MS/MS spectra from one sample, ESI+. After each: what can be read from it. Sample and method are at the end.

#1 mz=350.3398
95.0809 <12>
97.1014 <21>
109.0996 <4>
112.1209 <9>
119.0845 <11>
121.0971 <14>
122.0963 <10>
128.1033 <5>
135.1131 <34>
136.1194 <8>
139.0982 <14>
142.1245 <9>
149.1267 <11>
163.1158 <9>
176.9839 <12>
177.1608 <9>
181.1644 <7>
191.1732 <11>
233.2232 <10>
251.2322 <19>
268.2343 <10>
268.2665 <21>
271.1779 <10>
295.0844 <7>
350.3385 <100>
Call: Fragments with one fitting formula: 149.1267 C6H17N2O2+, 122.0963 C8H12N+, 97.1014 C7H13+. Formula: undetermined. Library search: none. It comes off at 8.2 min.

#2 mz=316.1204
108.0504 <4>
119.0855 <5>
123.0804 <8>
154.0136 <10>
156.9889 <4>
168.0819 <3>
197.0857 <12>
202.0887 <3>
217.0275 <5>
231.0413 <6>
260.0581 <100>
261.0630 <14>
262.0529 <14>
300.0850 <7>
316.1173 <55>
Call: Mass differences fit C4H8 to 260.0581. Fragments with one fitting formula: 154.0136 C6H4NO4+. Formula: undetermined. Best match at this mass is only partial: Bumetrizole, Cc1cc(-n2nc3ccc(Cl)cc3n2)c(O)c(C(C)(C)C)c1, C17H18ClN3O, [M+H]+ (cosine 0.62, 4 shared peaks). It comes off at 8.2 min.

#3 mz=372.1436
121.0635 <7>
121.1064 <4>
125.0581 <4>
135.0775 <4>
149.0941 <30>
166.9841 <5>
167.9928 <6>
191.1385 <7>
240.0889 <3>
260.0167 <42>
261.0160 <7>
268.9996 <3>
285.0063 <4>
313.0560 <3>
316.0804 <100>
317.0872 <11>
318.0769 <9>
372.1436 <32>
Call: C21H26NOS2+; most likely C21H25NOS2 as [M+H]+. No structure assigned. Estimated probability 0.88. It comes off at 7.8 min.
Chance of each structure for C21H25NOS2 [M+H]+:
- CC(C)(C)c1cc(Sc2nc3ccccc3s2)cc(C(C)(C)C)c1O (in silico), p=19%
- CC(C)(C)c1cc(Sc2nc3ccccc3s2)c(O)c(C(C)(C)C)c1 (in silico), p=4%
- other, p=77%
Peak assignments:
- 121.0635: C8H9O+
- 167.9928: C7H6NS2+
- 316.0804: C17H18NOS2+
- 372.1436: C21H26NOS2+ precursor

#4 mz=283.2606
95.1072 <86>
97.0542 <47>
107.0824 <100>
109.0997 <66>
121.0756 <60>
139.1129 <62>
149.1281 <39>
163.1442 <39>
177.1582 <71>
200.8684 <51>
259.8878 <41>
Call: Best ion formula, uncertain: C18H35O2+. A better scan would help confirm this. Some main peaks are unassigned, so the spectrum may be mixed. It comes off at 7.9 min.

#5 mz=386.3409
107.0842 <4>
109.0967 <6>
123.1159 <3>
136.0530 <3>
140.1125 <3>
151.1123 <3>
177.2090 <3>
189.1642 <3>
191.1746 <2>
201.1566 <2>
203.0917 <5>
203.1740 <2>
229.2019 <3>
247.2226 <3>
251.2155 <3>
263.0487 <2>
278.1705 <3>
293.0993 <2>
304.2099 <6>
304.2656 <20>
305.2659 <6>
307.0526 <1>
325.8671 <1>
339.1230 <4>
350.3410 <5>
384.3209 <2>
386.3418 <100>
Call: Best ion formula, uncertain: C26H44NO+. A better scan would help confirm this. It comes off at 8.2 min.

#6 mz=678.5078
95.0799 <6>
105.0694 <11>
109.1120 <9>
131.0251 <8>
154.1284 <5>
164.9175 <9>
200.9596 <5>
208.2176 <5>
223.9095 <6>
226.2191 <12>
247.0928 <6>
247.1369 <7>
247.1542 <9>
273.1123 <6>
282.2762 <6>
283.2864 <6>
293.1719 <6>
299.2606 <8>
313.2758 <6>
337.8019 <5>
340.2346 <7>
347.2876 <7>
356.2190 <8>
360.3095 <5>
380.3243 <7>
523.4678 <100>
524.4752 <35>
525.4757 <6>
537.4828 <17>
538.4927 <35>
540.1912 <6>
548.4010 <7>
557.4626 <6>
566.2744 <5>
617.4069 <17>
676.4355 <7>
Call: Best ion formula, uncertain: C36H73NO8P+. Likely class: Glycerophospholipids. Estimated probability 0.82. It comes off at 8.2 min.
Peak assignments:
- 105.0694: C8H9+
- 247.0928: C7H20O7P+
- 247.1542: C12H23O5+
- 273.1123: C16H17O4+
- 282.2762: C18H36NO+
- 293.1719: C17H25O4+
- 360.3095: C20H42NO4+
- 523.4678: C33H63O4+
- 537.4828: C34H65O4+

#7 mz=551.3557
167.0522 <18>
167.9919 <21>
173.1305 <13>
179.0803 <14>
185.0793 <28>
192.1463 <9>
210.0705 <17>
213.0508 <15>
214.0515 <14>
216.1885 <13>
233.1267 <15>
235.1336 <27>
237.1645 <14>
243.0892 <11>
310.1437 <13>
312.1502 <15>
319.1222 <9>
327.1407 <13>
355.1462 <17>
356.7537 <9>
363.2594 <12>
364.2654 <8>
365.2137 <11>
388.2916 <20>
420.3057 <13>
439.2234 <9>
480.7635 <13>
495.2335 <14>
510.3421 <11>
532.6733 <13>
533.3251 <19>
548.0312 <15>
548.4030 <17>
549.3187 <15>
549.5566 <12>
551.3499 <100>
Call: Best ion formula, uncertain: C29H52NaO8+. A better scan would help confirm this. It comes off at 8.1 min.

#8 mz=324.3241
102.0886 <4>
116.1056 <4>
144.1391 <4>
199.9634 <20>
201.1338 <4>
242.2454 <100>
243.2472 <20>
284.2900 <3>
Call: C21H42NO+; most likely C21H41NO as [M+H]+. No structure assigned. A better scan would help confirm this. Estimated probability 0.89. It comes off at 8.0 min.
Peak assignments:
- 242.2454: C15H32NO+

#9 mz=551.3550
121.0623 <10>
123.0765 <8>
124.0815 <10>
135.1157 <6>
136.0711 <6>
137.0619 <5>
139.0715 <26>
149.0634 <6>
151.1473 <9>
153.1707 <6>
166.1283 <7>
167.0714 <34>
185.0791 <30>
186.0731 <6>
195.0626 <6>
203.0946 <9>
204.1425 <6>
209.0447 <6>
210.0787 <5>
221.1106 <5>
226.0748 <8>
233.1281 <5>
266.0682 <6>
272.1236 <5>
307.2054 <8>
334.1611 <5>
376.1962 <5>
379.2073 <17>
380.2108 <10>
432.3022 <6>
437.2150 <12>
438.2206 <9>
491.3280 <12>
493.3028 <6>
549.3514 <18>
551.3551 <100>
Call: Best ion formula, uncertain: C29H52NaO8+. A better scan would help confirm this. It comes off at 8.2 min.

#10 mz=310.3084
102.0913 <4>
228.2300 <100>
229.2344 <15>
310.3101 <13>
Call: C20H40NO+; most likely C20H39NO as [M+H]+. No structure assigned. A better scan would help confirm this. Estimated probability 0.86. It comes off at 7.8 min.
Chance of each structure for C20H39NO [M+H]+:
- N-cyclohexyltetradecanamide, CCCCCCCCCCCCCC(=O)NC1CCCCC1, p=42%
- other, p=58%
Peak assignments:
- 102.0913: C5H12NO+
- 228.2300: C14H30NO+
- 310.3101: C20H40NO+ precursor

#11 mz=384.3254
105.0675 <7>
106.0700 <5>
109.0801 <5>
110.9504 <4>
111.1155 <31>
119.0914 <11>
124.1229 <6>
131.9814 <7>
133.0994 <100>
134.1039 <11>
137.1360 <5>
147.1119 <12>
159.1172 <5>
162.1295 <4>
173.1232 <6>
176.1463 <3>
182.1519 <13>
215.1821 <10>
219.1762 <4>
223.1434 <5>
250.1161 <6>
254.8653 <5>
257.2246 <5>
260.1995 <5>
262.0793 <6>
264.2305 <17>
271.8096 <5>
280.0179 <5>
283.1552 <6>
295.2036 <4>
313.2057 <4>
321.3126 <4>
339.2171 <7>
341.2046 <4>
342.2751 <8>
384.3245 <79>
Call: Best ion formula, uncertain: C26H42NO+. A better scan would help confirm this. Some main peaks are unassigned, so the spectrum may be mixed. It comes off at 7.7 min.

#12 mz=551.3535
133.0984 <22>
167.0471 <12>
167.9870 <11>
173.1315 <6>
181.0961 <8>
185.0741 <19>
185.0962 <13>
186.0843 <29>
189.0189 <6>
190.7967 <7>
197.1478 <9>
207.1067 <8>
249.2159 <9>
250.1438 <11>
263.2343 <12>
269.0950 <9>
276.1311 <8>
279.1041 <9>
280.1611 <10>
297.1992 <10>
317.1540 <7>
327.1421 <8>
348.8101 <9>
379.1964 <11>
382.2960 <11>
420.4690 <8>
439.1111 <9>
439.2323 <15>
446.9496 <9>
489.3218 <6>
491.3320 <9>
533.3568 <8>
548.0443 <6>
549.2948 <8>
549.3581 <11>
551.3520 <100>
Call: Best ion formula, uncertain: C29H52NaO8+. A better scan would help confirm this. It comes off at 8.1 min.

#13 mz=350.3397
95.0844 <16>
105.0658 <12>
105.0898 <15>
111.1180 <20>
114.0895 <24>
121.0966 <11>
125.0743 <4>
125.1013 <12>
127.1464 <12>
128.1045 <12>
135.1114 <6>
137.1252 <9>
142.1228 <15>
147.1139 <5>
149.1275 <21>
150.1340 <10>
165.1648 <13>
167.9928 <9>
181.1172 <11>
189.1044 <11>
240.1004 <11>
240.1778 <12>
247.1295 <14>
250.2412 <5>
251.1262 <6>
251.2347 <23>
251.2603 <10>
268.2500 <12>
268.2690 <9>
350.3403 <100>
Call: Fragments with one fitting formula: 149.1275 C6H17N2O2+, 135.1114 C5H15N2O2+, 105.0898 C5H13O2+. Formula: undetermined. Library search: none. It comes off at 8.2 min.

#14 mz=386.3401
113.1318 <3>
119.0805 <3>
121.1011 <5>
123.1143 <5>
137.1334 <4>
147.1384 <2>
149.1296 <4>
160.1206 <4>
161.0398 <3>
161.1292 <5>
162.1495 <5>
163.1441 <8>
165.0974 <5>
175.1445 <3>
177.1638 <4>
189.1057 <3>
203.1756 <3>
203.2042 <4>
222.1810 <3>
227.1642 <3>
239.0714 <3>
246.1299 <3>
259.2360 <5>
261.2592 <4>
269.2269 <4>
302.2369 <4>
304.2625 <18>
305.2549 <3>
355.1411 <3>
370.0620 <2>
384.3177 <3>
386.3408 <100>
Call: Composition C26H44NO+; not identified further. It comes off at 8.2 min.

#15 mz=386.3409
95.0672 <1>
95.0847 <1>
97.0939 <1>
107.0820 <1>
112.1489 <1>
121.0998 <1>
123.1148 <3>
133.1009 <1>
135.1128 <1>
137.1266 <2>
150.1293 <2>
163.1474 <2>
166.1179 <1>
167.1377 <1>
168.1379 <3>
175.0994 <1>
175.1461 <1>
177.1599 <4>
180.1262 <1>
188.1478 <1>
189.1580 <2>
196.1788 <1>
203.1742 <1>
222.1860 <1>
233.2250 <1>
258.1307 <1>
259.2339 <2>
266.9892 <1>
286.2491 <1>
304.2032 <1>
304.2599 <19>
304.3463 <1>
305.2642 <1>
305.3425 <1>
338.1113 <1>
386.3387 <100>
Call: Best ion formula, uncertain: C26H44NO+. It comes off at 8.3 min.

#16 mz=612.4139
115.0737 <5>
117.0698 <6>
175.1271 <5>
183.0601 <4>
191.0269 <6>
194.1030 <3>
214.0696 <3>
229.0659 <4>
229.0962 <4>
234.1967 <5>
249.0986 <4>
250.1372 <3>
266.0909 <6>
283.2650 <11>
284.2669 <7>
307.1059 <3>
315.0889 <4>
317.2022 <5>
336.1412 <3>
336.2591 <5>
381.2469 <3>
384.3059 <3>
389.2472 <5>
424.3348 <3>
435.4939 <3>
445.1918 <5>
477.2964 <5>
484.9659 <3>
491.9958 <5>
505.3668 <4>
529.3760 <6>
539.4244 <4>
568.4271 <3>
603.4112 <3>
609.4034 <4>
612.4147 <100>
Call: Mass differences fit CO2 to 568.4271. Fragments with one fitting formula: 117.0698 C9H9+. Formula: undetermined. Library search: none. It comes off at 7.7 min.

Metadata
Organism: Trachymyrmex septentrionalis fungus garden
Mass spectrometer: maXis
Preparation in this study: Fungus garden extracted with DCM:MeOH 2:1; UPLC on Kinetex 1.7 um C18 column (50x2.1 mm) with maXis Q-TOF (Bruker) ESI MS/MS.
Method: C18 UHPLC, maXis Q-TOF ESI
Material: fungus garden
Extract: DCM:MeOH 2:1
Study: 20180213 NSF FGA metadata MassIVE
Tags: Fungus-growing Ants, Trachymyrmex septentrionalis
